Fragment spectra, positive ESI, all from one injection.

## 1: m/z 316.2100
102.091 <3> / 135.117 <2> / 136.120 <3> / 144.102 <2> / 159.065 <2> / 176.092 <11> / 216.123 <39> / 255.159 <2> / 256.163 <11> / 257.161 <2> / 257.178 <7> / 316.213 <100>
Main product ions: 216.123 C10H18NO4+, 176.092 C7H14NO4+, 102.091 C5H12NO+. Ion C16H30NO5+, likely [M+H]+ of C16H29NO5; structure open. (p = 0.76). Retention 3.1 min.
Chance of each structure for C16H29NO5 [M+H]+: COC(=O)CCC(=O)OCCN1C(C)(C)CC(O)CC1(C)C 37% | C=C(CC(=O)OC)OOCCN1C(C)(C)CC(O)CC1(C)C 17% | none of these 46%

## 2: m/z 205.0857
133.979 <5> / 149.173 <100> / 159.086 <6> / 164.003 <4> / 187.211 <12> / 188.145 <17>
Ion formula C12H13O3+; adduct and structure open. A better scan would help confirm this. Much of the strong signal is not assigned to this ion. Retention 3.3 min.

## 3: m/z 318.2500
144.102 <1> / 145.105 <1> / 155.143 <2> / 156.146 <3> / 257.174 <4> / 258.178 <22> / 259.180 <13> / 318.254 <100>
Low-mass fragments fit 155.143 C10H19O+. No formula scored well. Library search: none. Retention 3.4 min.

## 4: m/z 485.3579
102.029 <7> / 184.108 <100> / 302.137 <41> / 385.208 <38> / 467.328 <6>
Ion formula C26H49N2O6+; adduct and structure open. A better scan would help confirm this. Retention 3.4 min.

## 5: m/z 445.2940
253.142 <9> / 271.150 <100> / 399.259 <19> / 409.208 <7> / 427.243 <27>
Ion formula C27H41O5+; adduct and structure open. A better scan would help confirm this. Much of the strong signal is not assigned to this ion. Retention 3.5 min.

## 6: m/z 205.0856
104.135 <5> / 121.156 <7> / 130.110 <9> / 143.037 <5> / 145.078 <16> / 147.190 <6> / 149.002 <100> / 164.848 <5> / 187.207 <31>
Best ion formula, uncertain: C12H13O3+. A better scan would help confirm this. Much of the strong signal is not assigned to this ion. Retention 3.5 min.

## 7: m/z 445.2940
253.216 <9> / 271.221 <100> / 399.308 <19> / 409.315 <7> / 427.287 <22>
Ion formula C27H41O5+; adduct and structure open. A better scan would help confirm this. Much of the strong signal is not assigned to this ion. Retention 3.6 min.

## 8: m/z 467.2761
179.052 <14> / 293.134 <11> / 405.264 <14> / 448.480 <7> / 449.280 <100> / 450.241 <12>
Ion formula C27H40NaO5+; adduct and structure open. This ion alone may not settle the call. Much of the strong signal is not assigned to this ion. Retention 3.6 min.

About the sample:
Organism or sample type: Homo sapiens
Mass spectrometer: LTQ Velos ETD
Method: LC-MS/MS lipidomics, positive mode
Clinical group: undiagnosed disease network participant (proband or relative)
Material: blood plasma
Project: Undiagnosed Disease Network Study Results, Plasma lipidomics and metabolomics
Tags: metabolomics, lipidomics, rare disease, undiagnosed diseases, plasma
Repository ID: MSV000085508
